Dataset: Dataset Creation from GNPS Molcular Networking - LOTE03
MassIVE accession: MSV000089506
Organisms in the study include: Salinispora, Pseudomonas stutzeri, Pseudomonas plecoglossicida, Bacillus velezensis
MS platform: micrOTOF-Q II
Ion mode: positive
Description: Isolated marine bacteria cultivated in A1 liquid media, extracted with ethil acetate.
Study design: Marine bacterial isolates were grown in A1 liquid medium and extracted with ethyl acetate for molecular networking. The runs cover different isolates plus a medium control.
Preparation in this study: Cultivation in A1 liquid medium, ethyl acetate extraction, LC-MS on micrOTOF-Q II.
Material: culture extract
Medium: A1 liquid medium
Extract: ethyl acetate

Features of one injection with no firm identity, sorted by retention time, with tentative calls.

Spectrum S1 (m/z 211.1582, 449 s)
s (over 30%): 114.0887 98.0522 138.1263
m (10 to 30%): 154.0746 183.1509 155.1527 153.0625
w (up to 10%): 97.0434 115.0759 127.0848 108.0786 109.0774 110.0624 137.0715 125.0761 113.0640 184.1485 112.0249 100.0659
By mass alone: 109.0774 C6H9N2+. Formula: undetermined. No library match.

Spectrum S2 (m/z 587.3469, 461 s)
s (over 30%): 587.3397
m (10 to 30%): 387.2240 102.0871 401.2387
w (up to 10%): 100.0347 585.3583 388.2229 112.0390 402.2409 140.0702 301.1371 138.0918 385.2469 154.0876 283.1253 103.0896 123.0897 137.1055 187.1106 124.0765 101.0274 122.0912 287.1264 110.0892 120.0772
Tentatively desmethylenylnocardamine, O=C1CCC(=O)N(O)CCCCCNC(=O)CCC(=O)N(O)CCCCNC(=O)CCC(=O)N(O)CCCCCN1 (C26H46N6O9, [M+H]+). Class: Macrolactams.
Chance of each structure: desmethylenylnocardamine, O=C1CCC(=O)N(O)CCCCCNC(=O)CCC(=O)N(O)CCCCNC(=O)CCC(=O)N(O)CCCCCN1 as [M+H]+ 58%; NCCCCN(O)C(=O)CCC(=O)NCCCCCN(O)C(=O)CCC(=O)NCCCCCN(O)C(=O)CCC(=O)O as [M+H-H2O]+ 4%; something else 38%

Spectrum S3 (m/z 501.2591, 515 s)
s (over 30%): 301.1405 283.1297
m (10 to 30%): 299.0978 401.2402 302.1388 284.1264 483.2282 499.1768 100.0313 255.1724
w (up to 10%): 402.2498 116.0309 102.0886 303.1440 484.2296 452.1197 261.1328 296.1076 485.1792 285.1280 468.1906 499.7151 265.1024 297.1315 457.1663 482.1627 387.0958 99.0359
Candidate ion formulas, none certain: C27H37N2O7+, score 0.14; C23H41N4O4S2+, score 0.09. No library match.

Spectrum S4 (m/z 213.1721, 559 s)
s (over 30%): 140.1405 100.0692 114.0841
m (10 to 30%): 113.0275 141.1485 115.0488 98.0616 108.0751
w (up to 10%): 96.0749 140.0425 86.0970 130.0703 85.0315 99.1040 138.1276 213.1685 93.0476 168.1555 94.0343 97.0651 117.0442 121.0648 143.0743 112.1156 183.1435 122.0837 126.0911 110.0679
By mass alone: 86.0970 C5H12N+. Formula: undetermined. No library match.

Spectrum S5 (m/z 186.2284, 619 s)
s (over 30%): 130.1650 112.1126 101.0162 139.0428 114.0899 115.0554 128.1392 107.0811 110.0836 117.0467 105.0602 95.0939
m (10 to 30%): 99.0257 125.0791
Losses from the precursor: C4H8 to 130.1650. Formula: undetermined. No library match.

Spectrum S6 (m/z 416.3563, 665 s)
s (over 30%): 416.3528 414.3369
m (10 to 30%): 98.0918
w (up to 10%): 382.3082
Composition C27H46NO2+; not identified further. A better scan would help confirm this.

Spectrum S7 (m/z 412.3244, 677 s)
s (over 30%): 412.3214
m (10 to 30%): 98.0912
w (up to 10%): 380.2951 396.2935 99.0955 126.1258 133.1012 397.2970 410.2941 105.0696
Composition C27H42NO2+; not identified further.

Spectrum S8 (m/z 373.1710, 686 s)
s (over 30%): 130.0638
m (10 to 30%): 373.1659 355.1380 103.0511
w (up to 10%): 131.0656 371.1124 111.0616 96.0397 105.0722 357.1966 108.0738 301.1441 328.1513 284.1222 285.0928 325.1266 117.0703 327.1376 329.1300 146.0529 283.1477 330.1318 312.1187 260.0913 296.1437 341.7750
Candidate ion formulas, none certain: C19H25N4O2S+, score 0.15. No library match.

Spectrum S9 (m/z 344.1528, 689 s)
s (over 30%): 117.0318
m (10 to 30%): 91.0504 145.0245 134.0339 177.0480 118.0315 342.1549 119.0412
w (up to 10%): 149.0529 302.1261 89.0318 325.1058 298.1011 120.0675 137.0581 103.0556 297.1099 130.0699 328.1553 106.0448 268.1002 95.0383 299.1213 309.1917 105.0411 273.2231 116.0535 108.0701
Tentative composition C19H22NO5+.

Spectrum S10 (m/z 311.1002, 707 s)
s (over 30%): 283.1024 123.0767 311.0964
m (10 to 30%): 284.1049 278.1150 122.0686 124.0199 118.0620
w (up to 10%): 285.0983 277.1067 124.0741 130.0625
Losses from the precursor: CO to 283.1024. Candidate ion formulas, none certain: C12H15N4O6+, score 0.13. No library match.

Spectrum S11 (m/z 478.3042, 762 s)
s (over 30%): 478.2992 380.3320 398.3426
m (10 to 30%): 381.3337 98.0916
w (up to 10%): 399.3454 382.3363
Tentative composition C27H44NO4S+.

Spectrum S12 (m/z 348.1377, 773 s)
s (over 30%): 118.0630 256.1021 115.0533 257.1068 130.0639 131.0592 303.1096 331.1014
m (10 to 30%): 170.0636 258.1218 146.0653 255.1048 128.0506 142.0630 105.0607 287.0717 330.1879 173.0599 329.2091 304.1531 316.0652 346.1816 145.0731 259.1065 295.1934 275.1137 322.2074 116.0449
Candidate ion formulas, none certain: C17H22N3O3S+, score 0.35. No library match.

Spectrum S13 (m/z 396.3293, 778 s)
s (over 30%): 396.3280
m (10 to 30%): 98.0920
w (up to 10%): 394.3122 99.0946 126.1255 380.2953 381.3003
Composition C27H42NO+; not identified further.

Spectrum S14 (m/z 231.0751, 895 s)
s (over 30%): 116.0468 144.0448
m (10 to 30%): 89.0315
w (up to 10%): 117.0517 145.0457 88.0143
Candidate ion formulas, none certain: C12H11N2O3+, score 0.12. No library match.

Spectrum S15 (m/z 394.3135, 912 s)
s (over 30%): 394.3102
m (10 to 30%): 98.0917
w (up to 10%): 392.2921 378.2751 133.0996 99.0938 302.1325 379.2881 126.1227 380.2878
Likely formula C27H39NO ([M+H]+, ion C27H40NO+).

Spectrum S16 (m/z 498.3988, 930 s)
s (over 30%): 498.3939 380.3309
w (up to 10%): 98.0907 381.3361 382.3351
Candidate ion formulas, none certain: C32H52NO3+, score 0.24; C29H56NO3S+, score 0.21. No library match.

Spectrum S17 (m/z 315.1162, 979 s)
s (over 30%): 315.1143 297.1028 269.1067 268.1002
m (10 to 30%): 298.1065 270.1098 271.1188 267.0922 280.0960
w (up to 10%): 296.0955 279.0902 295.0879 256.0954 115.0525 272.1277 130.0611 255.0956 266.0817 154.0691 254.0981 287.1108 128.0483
Likely metal adduct ion.

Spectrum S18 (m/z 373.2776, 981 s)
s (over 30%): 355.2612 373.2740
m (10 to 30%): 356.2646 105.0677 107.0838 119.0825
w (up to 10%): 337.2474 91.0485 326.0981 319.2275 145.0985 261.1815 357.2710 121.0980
Likely formula C24H36O3 ([M+H]+, ion C24H37O3+).

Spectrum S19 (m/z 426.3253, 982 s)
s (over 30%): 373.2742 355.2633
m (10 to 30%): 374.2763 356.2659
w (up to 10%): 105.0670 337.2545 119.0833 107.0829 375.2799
Likely cholic acid, CC(CCC(=O)O)C1CCC2C3C(O)CC4CC(O)CCC4(C)C3CC(O)C12C or a close isomer (C24H40O5, [M+NH4]+).
Chance of each structure for C24H40O5 [M+NH4]+: cholic acid, CC(CCC(=O)O)C1CCC2C3C(O)CC4CC(O)CCC4(C)C3CC(O)C12C 27%; avicholic acid, CC(CCC(=O)O)C1C(O)CC2C3C(O)CC4CC(O)CCC4(C)C3CCC21C 9%; 1,3,12-Trihydroxycholan-24-oic acid, CC(CCC(=O)O)C1CCC2C3CCC4CC(O)CC(O)C4(C)C3CC(O)C12C 8%; Cygnocholic acid, CC(CCC(=O)O)C1CC(O)C2C3C(O)CC4CC(O)CCC4(C)C3CCC12C 6%; 1beta,3alpha,7alpha-Trihydroxy-5beta-cholan-24-oic Acid, CC(CCC(=O)O)C1CCC2C3C(O)CC4CC(O)CC(O)C4(C)C3CCC12C 6%; something else 44%
